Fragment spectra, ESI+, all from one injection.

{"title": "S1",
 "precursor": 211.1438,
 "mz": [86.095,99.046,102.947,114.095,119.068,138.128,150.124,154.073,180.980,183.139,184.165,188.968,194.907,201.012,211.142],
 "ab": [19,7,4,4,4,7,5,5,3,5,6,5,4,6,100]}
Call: Likely formula C11H18N2O2 ([M+H]+, ion C11H19N2O2+). RT = 270 s

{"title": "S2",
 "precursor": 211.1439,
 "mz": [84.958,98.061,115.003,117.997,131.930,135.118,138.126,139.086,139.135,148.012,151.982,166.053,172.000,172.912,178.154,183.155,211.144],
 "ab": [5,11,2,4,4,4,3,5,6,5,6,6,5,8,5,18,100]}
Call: Likely formula C11H18N2O2 ([M+H]+, ion C11H19N2O2+). RT = 281 s

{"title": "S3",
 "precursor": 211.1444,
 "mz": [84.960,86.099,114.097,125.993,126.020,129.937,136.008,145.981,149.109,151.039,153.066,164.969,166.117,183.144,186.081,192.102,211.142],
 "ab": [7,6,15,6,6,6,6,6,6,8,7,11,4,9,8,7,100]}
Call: Ion formula C11H19N2O2+; adduct and structure open. This scan alone may not settle the call. RT = 284 s

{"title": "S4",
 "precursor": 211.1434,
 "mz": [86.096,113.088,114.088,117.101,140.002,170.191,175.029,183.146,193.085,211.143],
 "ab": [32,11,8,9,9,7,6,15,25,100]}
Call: Likely formula C11H18N2O2 ([M+H]+, ion C11H19N2O2+). RT = 273 s

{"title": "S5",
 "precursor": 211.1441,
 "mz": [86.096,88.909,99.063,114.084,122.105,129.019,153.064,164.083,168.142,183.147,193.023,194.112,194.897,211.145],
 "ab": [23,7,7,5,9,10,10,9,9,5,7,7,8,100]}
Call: Fragments with one fitting formula: 86.096 C5H12N+. RT = 267 s

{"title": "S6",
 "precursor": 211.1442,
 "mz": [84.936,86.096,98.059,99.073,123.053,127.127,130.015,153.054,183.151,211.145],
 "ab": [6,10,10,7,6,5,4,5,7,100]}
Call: Likely formula C11H18N2O2 ([M+H]+, ion C11H19N2O2+). RT = 280 s

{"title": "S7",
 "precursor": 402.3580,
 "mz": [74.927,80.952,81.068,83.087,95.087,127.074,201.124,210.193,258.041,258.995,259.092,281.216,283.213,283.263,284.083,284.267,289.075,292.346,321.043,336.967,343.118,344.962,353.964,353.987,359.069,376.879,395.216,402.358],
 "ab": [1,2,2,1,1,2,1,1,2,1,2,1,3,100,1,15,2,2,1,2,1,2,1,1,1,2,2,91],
 "assignment": ["","","","","","","","","","","","","","C18H35O2+","","","","","","","","","","","","","","precursor"]}
Call: [M]+ of C23H48NO4; a weak lead is 2-hexadecanoyloxyethyl-bis(2-hydroxyethyl)-methylazanium, CCCCCCCCCCCCCCCC(=O)OCC[N+](C)(CCO)CCO or something close to it. This scan alone may not settle the call. RT = 284 s.
Possible structures (probability): 2-hexadecanoyloxyethyl-bis(2-hydroxyethyl)-methylazanium, CCCCCCCCCCCCCCCC(=O)OCC[N+](C)(CCO)CCO as [M]+ (64%); 2-[2-[2-(methylamino)ethoxy]ethoxy]ethyl hexadecanoate, CCCCCCCCCCCCCCCC(=O)OCCOCCOCCNC as [M+H]+ (3%); something else (33%)

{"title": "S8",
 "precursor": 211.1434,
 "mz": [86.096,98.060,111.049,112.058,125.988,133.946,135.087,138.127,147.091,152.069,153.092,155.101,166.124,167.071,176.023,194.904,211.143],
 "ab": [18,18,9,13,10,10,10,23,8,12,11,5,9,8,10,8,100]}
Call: Likely formula C11H18N2O2 ([M+H]+, ion C11H19N2O2+). RT = 268 s

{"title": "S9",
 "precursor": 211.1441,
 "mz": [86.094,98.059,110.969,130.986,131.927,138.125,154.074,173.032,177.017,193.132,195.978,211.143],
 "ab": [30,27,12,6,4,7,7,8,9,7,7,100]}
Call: Likely formula C11H18N2O2 ([M+H]+, ion C11H19N2O2+). RT = 278 s

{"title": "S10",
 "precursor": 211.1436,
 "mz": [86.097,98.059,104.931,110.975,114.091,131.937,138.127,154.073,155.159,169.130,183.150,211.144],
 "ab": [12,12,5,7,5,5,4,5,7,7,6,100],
 "assignment": ["C5H12N+","C5H8NO+","","","C6H12NO+","","C9H16N+","C7H10N2O2+•","","","","precursor"]}
Call: [M+H]+ of C11H18N2O2; a weak lead is Cyclo(proline-leucine), CC(C)CC1NC(=O)C2CCCN2C1=O or something close to it. RT = 268 s.
Possible structures for C11H18N2O2 [M+H]+ (probability): Cyclo(proline-leucine), CC(C)CC1NC(=O)C2CCCN2C1=O (61%); CCCCC1NC(=O)C2CCCN2C1=O (10%); something else (29%)

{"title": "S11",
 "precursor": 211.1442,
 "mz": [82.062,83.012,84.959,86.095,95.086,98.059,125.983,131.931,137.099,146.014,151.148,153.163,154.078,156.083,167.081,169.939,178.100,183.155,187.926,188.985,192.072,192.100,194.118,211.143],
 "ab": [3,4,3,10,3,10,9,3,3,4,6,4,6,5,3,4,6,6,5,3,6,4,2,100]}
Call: Likely formula C11H18N2O2 ([M+H]+, ion C11H19N2O2+). RT = 277 s

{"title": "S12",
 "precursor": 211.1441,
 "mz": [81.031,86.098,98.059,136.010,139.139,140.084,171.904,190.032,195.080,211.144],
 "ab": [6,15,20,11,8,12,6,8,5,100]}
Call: Likely formula C11H18N2O2 ([M+H]+, ion C11H19N2O2+). RT = 285 s

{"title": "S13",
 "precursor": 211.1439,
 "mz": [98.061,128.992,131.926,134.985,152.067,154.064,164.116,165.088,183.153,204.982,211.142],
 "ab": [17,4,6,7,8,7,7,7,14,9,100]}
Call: Likely formula C11H18N2O2 ([M+H]+, ion C11H19N2O2+). RT = 266 s

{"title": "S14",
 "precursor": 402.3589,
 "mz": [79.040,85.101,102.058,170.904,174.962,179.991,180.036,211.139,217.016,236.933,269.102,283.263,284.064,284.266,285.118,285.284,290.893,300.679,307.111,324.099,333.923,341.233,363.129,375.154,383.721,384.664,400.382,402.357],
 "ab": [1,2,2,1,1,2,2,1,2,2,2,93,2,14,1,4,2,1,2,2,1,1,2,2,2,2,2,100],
 "assignment": ["","","","","","","","","","","","C18H35O2+","","","","","","","","","","","","","","","","precursor"]}
Call: Ion formula C23H48NO4+; adduct and structure open. This scan alone may not settle the call. RT = 286 s

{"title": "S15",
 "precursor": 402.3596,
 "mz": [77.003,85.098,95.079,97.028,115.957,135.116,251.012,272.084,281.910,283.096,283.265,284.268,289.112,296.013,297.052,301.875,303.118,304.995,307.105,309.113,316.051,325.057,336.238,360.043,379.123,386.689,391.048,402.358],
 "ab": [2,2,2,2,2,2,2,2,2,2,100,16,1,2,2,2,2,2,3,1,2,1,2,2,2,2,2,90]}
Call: Best ion formula, uncertain: C23H48NO4+. This scan alone may not settle the call. RT = 284 s

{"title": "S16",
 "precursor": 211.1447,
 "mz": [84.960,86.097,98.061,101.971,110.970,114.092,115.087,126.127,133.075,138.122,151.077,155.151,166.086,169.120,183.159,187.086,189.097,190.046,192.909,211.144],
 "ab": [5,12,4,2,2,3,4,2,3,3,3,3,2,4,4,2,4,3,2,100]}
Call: Best ion formula, uncertain: C11H19N2O2+. RT = 283 s

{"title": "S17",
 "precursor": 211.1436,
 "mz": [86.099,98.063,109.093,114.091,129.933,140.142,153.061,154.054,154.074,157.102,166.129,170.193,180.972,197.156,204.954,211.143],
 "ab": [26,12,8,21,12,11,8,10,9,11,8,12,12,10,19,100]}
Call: Best ion formula, uncertain: C11H19N2O2+. RT = 271 s

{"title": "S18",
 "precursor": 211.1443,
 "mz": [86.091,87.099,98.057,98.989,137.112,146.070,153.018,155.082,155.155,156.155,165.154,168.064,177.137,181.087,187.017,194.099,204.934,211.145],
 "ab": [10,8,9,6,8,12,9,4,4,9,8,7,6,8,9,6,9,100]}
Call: Best ion formula, uncertain: C11H19N2O2+. RT = 285 s

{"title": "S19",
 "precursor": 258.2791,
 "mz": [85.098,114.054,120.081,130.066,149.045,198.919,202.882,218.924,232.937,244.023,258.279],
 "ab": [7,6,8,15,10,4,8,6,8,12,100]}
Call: Best ion formula, uncertain: C16H36NO+. RT = 279 s

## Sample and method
Source given for the study: Homo sapiens
Acquired on: maXis
This injection: medium: reinforced clostridial medium; material: culture supernatant; setting: aerobic; extract: SPE, 100% methanol elution; method: C18 reverse phase, positive ESI, maXis Impact HD; strain: Lactobacillus rhamnosus LMS2-1
Data set: HMP cultures full set
Repository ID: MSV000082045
